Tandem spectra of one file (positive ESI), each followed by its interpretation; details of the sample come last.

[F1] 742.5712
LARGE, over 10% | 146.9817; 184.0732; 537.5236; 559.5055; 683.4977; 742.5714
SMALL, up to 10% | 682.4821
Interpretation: Ion formula probably C40H82NNaO7P+. Likely class: Glycerophospholipids. Confidence 0.71. Observed at 3462 s.
Peak assignments: 742.5714 = precursor; 683.4977 = C37H73NaO7P+ (C3H9N lost); 537.5236 = C35H69O3+; 146.9817 = C2H5NaO4P+

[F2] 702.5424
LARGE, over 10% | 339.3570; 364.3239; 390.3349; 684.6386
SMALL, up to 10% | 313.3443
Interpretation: Ion C39H77NO7P+, likely [M+H]+ of C39H76NO7P; structure open. Likely class: Glycerophospholipids. This scan alone may not settle the call. Confidence 0.92. Observed at 3463 s.
Peak assignments: 390.3349 = C25H44NO2+

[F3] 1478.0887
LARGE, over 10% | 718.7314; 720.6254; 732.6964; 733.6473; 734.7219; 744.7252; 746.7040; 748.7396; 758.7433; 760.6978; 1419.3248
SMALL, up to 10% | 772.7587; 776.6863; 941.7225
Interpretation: Composition C82H156N2NaO14P2+; not identified further. This ion alone may not settle the call. Much of the strong signal is not assigned to this ion. Observed at 3470 s.

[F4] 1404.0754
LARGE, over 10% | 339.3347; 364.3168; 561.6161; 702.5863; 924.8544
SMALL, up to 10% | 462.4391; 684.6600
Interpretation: Ion formula probably C78H153N2O14P2+. This ion alone may not settle the call. Much of the strong signal is not assigned to this ion. Observed at 3474 s.

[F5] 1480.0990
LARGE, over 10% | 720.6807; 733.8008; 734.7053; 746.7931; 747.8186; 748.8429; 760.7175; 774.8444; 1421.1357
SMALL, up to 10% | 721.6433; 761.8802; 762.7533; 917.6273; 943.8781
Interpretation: Ion formula probably C84H157N2O14P2+. This ion alone may not settle the call. Much of the strong signal is not assigned to this ion. Observed at 3475 s.

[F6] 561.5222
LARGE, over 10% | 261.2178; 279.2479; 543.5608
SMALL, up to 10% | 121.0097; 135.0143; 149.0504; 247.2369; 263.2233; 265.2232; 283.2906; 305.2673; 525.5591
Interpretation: Ion formula probably C37H69O3+. This scan alone may not settle the call. Much of the strong signal is not assigned to this ion. Observed at 3475 s.

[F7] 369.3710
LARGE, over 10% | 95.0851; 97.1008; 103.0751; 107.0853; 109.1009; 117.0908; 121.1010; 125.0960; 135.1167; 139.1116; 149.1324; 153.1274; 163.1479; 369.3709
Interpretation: Ion formula probably C24H49O2+. Confidence 0.89. Observed at 3484 s.
Peak assignments: 369.3709 = precursor; 163.1479 = C12H19+; 153.1274 = C10H17O+; 149.1324 = C11H17+; 139.1116 = C9H15O+; 135.1167 = C10H15+; 125.0960 = C8H13O+; 121.1010 = C9H13+; 117.0908 = C6H13O2+; 109.1009 = C8H13+; 107.0853 = C8H11+; 103.0751 = C5H11O2+; 97.1008 = C7H13+; 95.0851 = C7H11+

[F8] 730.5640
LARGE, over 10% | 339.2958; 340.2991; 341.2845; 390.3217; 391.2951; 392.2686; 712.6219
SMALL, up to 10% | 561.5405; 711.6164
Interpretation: Ion formula probably C41H79NO7P+. What was isolated is the M+2 isotope of that ion. Confidence 0.58. Observed at 3489 s.

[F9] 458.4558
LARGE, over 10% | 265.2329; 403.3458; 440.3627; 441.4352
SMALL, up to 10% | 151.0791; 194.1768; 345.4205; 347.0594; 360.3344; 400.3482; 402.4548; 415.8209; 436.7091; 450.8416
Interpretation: Ion formula probably C28H60NO3+. Observed at 3491 s.

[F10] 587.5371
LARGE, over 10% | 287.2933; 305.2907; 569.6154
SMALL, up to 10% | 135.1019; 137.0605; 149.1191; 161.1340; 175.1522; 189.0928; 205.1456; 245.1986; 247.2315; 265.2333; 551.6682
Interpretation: Ion formula probably C39H71O3+. This scan alone may not settle the call. Much of the strong signal is not assigned to this ion. Observed at 3492 s.

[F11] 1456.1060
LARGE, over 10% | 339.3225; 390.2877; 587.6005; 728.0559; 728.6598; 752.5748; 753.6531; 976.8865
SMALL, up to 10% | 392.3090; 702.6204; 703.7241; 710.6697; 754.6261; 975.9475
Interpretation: Ion formula probably C82H157N2O14P2+. This ion alone may not settle the call. Much of the strong signal is not assigned to this ion. Observed at 3493 s.

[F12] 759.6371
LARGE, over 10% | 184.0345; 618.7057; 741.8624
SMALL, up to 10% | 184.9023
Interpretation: Ion formula probably C43H88N2O6P+. This scan alone may not settle the call. Much of the strong signal is not assigned to this ion. Observed at 3495 s.

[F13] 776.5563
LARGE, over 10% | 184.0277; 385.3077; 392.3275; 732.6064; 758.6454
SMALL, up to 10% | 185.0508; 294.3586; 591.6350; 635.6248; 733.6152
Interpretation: Composition C45H79NO7P+; not identified further. This scan alone may not settle the call. Confidence 0.97. Observed at 3497 s.
Peak assignments: 392.3275 = C21H47NO3P+; 184.0277 = C8H9O3P+•

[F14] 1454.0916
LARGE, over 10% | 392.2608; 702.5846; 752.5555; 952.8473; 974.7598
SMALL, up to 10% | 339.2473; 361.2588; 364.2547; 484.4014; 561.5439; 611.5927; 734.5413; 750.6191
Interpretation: Ion formula probably C80H156N2NaO14P2+. This ion alone may not settle the call. Much of the strong signal is not assigned to this ion. Observed at 3498 s.

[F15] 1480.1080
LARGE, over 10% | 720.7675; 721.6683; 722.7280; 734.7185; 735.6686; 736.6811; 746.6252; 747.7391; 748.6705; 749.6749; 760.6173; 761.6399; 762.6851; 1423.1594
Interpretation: Composition C84H157N2O14P2+; not identified further. This ion alone may not settle the call. Much of the strong signal is not assigned to this ion. Observed at 3498 s.

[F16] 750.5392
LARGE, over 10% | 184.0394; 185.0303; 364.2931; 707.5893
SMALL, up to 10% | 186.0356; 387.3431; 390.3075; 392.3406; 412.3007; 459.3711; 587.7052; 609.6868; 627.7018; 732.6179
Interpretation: Ion formula probably C41H78NNaO7P+. This scan alone may not settle the call. Much of the strong signal is not assigned to this ion. Observed at 3499 s.

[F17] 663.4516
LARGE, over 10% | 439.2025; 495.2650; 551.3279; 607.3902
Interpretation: Likely Tris(2,4-di-tert-butylphenyl)phosphate, CC(C)(C)c1ccc(OP(=O)(Oc2ccc(C(C)(C)C)cc2C(C)(C)C)Oc2ccc(C(C)(C)C)cc2C(C)(C)C)c(C(C)(C)C)c1 or a close isomer (C42H63O4P, [M+H]+). Likely class: Organic phosphoric acids and derivatives. Confidence 0.75. Observed at 3521 s.
Peak assignments: 607.3902 = C38H56O4P+ (C4H8 lost); 551.3279 = C34H48O4P+; 495.2650 = C30H40O4P+; 439.2025 = C26H32O4P+
Possible structures for C42H63O4P [M+H]+ (probability): Tris(2,4-di-tert-butylphenyl)phosphate, CC(C)(C)c1ccc(OP(=O)(Oc2ccc(C(C)(C)C)cc2C(C)(C)C)Oc2ccc(C(C)(C)C)cc2C(C)(C)C)c(C(C)(C)C)c1 40%; tris(3,5-ditert-butylphenyl) phosphate, CC(C)(C)c1cc(OP(=O)(Oc2cc(C(C)(C)C)cc(C(C)(C)C)c2)Oc2cc(C(C)(C)C)cc(C(C)(C)C)c2)cc(C(C)(C)C)c1 4%; something else 56%

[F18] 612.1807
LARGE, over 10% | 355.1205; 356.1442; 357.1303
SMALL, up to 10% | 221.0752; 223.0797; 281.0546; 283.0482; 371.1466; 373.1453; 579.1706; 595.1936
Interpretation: Likely siloxane background ion. This scan alone may not settle the call. Confidence 0.93. Observed at 3524 s.

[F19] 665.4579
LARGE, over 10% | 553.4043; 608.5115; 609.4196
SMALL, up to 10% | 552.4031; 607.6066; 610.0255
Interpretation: Tentatively Tris(2,4-di-tert-butylphenyl)phosphate, CC(C)(C)c1ccc(OP(=O)(Oc2ccc(C(C)(C)C)cc2C(C)(C)C)Oc2ccc(C(C)(C)C)cc2C(C)(C)C)c(C(C)(C)C)c1 (C42H63O4P, [M+H]+). What was isolated is the M+2 isotope of that ion. Confidence 0.69. Observed at 3525 s.

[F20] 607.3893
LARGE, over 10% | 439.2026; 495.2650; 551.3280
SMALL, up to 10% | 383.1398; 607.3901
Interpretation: Ion C38H56O4P+, likely [M+H]+ of C38H55O4P; structure open. Confidence 0.88. Observed at 3527 s.
Peak assignments: 607.3901 = precursor; 551.3280 = C34H48O4P+ (C4H8 lost); 495.2650 = C30H40O4P+; 439.2026 = C26H32O4P+
Possible structures for C38H55O4P [M+H]+ (probability): CC(C)(C)c1ccc(OP(=O)(Oc2ccc(C(C)(C)C)cc2C(C)(C)C)Oc2ccc(C(C)(C)C)cc2C(C)(C)C)cc1 (in silico) 16%; (2-tert-butylphenyl) bis(2,4-ditert-butylphenyl) phosphate, CC(C)(C)c1ccc(OP(=O)(Oc2ccccc2C(C)(C)C)Oc2ccc(C(C)(C)C)cc2C(C)(C)C)c(C(C)(C)C)c1 4%; something else 80%

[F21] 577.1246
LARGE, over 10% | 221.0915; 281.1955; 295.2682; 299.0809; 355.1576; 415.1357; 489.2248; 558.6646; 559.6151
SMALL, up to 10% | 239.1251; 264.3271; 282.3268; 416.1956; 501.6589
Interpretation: Likely siloxane background ion. This scan alone may not settle the call. Confidence 0.93. Observed at 3528 s.

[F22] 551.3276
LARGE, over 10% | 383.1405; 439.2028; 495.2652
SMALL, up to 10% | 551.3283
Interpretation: Tentatively bis(2,4-ditert-butylphenyl) phenyl phosphate, CC(C)(C)c1ccc(OP(=O)(Oc2ccccc2)Oc2ccc(C(C)(C)C)cc2C(C)(C)C)c(C(C)(C)C)c1 (C34H47O4P, [M+H]+). Likely class: Organic phosphoric acids and derivatives. Confidence 0.54. Observed at 3529 s.
Peak assignments: 551.3283 = precursor; 495.2652 = C30H40O4P+ (C4H8 lost); 439.2028 = C26H32O4P+; 383.1405 = C22H24O4P+
Possible structures for C34H47O4P [M+H]+ (probability): bis(2,4-ditert-butylphenyl) phenyl phosphate, CC(C)(C)c1ccc(OP(=O)(Oc2ccccc2)Oc2ccc(C(C)(C)C)cc2C(C)(C)C)c(C(C)(C)C)c1 54%; something else 46%

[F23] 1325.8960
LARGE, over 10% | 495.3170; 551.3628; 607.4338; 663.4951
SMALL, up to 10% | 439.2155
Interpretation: Ion formula probably C84H127O8P2+. This ion alone may not settle the call. Much of the strong signal is not assigned to this ion. Observed at 3533 s.

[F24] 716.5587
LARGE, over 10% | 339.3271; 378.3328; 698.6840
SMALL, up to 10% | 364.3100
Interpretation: Ion formula probably C40H79NO7P+. This scan alone may not settle the call. Much of the strong signal is not assigned to this ion. Observed at 3539 s.

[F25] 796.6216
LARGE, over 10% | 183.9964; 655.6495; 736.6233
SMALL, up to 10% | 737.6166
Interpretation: Ion formula probably C46H87NO7P+. This scan alone may not settle the call. Observed at 3541 s.

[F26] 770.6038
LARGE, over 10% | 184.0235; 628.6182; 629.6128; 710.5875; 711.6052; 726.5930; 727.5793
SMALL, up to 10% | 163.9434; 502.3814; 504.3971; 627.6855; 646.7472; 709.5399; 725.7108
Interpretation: Ion formula probably C44H85NO7P+. Observed at 3542 s.

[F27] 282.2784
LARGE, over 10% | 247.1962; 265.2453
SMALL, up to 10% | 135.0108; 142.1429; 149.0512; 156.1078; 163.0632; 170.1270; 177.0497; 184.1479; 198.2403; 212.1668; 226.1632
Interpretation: Composition C18H36NO+; not identified further. This scan alone may not settle the call. Much of the strong signal is not assigned to this ion. Observed at 3545 s.

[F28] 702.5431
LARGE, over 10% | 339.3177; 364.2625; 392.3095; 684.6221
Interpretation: Ion formula probably C39H77NO7P+. This scan alone may not settle the call. Confidence 0.75. Observed at 3549 s.
Peak assignments: 364.2625 = C25H34NO+

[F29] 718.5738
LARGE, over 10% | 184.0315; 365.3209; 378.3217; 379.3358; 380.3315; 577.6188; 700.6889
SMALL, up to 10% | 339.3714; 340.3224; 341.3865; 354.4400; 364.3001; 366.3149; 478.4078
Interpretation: A weak lead: PC O-32:1, C40H80NO7P, [M+H]+. This scan alone may not settle the call. Confidence 0.66. Observed at 3553 s.
Peak assignments: 380.3315 = C27H42N+; 379.3358 = C28H43+; 366.3149 = C26H40N+; 365.3209 = C27H41+; 364.3001 = C26H38N+

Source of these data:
Organism or sample type: Homo sapiens
Mass spectrometer: LTQ Orbitrap Velos
This injection: time: 18 hours; material: Calu-3 2B4 cells; treatment: mock infection; method: lipidomics, positive mode
Study: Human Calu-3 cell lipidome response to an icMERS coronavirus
